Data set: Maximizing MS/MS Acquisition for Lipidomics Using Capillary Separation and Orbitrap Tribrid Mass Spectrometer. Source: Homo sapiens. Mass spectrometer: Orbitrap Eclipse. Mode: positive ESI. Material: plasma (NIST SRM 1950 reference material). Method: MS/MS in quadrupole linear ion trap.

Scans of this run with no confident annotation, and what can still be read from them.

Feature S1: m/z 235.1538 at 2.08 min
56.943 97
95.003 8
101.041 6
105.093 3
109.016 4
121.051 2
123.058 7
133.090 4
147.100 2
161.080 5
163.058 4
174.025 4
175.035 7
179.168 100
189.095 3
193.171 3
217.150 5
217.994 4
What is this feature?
Composition C11H23O5+; not identified further. This scan alone may not settle the call.

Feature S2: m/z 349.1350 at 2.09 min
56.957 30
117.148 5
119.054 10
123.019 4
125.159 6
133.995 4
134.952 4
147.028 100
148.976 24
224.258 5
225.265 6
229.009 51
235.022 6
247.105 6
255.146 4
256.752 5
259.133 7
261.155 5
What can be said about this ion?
Ion formula probably C22H22O2P+. This scan alone may not settle the call. Some main peaks are unassigned, so the spectrum may be mixed.

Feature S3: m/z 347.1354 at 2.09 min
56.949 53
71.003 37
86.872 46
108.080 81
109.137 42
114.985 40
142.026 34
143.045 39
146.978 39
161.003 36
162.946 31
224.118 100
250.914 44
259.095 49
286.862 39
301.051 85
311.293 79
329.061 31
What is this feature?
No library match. No formula scored well.

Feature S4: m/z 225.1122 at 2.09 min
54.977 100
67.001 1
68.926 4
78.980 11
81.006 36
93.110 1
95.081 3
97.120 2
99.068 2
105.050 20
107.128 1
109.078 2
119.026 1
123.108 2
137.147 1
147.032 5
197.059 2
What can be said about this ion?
Composition C12H17O4+; not identified further. This scan alone may not settle the call. Some main peaks are unassigned, so the spectrum may be mixed.

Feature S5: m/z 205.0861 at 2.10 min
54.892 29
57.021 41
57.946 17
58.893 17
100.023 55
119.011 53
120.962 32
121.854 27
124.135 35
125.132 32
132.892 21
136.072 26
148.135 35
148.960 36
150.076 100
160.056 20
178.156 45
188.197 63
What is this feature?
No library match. No formula scored well.

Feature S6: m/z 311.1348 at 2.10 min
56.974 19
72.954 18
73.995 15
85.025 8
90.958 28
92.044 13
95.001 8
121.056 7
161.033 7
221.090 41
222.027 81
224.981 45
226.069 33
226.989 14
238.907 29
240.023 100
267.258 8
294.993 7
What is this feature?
Reads as siloxane background ion. This scan alone may not settle the call.

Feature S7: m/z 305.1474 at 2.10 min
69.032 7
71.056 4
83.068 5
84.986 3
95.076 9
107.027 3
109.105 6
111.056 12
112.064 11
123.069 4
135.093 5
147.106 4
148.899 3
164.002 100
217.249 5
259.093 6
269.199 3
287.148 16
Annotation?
Ion formula probably C14H22N2NaO4+. Another ion of the same compound would help confirm this. Some main peaks are unassigned, so the spectrum may be mixed.

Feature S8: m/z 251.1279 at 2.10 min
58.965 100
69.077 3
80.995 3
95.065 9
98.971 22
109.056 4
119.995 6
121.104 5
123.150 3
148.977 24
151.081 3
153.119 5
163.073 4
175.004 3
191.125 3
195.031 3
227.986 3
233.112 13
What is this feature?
Composition C14H19O4+; not identified further. This scan alone may not settle the call. Some main peaks are unassigned, so the spectrum may be mixed.

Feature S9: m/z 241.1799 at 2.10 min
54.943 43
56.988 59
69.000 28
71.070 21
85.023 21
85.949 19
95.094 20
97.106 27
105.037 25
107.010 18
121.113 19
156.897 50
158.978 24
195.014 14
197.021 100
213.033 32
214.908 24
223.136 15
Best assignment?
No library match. No formula scored well.

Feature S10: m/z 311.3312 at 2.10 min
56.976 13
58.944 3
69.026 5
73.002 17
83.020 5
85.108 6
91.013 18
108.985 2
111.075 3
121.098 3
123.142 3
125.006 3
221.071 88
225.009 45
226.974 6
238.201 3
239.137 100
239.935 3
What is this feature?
Reads as siloxane background ion. This scan alone may not settle the call.

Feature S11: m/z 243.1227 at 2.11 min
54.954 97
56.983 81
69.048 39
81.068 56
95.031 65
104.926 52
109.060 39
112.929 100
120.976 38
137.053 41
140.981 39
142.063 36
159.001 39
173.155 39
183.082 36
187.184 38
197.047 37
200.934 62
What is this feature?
Ion formula probably C12H19O5+. Another ion of the same compound would help confirm this. Some main peaks are unassigned, so the spectrum may be mixed.

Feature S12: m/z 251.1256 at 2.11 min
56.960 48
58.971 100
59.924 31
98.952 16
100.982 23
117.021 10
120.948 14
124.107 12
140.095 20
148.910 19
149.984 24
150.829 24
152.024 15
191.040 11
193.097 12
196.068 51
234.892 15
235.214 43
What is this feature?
Ion formula probably C12H20NaO4+. Another ion of the same compound would help confirm this. Some main peaks are unassigned, so the spectrum may be mixed.

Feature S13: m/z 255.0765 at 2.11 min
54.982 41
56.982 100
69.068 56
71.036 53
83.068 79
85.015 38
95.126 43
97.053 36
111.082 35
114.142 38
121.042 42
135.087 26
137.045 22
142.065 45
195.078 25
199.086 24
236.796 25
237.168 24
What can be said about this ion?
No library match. No formula scored well.

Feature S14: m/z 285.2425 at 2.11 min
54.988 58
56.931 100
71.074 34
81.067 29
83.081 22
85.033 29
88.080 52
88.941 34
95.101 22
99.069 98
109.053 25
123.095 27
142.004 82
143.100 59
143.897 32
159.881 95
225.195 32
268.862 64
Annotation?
Ion formula probably C17H33O3+. Some main peaks are unassigned, so the spectrum may be mixed.

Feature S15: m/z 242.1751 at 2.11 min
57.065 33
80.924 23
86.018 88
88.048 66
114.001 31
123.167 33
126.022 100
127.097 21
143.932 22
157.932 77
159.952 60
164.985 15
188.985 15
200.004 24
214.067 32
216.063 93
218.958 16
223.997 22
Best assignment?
Ion formula probably C13H24NO3+. Some main peaks are unassigned, so the spectrum may be mixed.

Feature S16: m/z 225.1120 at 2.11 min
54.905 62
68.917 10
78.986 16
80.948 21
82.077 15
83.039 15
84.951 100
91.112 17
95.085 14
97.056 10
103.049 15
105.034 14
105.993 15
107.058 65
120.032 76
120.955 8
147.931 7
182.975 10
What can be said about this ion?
Composition C12H17O4+; not identified further. This scan alone may not settle the call. Some main peaks are unassigned, so the spectrum may be mixed.

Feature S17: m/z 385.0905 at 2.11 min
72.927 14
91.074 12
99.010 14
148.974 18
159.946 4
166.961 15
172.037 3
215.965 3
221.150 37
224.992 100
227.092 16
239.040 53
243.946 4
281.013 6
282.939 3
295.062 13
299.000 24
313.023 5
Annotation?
Reads as siloxane background ion. This scan alone may not settle the call.

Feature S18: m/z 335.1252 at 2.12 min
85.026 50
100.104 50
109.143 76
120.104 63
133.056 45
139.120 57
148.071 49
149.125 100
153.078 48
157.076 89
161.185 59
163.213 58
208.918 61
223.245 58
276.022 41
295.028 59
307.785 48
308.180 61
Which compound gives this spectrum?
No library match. No formula scored well.

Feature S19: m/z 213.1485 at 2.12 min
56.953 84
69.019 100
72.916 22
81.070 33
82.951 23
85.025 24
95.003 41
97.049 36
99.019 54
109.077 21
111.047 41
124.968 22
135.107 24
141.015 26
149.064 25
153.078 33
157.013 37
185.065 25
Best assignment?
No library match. No formula scored well.

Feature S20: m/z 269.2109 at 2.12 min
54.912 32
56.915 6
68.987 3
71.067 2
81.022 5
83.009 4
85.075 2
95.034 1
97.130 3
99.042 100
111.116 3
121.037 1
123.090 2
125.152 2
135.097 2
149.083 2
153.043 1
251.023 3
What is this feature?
Composition C16H29O3+; not identified further. This scan alone may not settle the call. Some main peaks are unassigned, so the spectrum may be mixed.

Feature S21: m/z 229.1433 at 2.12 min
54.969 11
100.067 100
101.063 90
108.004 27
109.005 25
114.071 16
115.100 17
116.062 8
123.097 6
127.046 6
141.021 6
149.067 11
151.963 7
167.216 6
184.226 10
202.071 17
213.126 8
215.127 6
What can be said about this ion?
Ion formula probably C12H21O4+. Another ion of the same compound would help confirm this. Some main peaks are unassigned, so the spectrum may be mixed.

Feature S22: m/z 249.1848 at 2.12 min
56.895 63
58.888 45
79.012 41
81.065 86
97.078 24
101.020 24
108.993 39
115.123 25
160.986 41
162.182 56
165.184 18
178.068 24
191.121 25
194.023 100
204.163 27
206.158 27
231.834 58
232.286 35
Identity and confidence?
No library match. No formula scored well. Neutral losses: CH3NO to 204.163.

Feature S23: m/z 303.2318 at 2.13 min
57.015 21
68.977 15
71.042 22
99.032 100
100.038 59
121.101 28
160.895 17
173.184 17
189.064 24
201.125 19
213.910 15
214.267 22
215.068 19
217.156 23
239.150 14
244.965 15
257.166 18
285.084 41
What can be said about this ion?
Ion formula probably C20H31O2+. Some main peaks are unassigned, so the spectrum may be mixed.

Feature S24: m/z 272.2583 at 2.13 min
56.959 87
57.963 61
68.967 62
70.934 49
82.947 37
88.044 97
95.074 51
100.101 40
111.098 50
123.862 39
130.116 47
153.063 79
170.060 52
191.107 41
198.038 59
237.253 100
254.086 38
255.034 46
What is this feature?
Ion formula probably C16H34NO2+. Some main peaks are unassigned, so the spectrum may be mixed.

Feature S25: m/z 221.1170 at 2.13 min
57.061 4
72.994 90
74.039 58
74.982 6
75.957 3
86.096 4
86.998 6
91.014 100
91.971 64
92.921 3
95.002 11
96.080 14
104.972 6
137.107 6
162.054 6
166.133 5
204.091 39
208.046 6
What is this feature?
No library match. No formula scored well. Neutral losses: NH3 to 204.091.
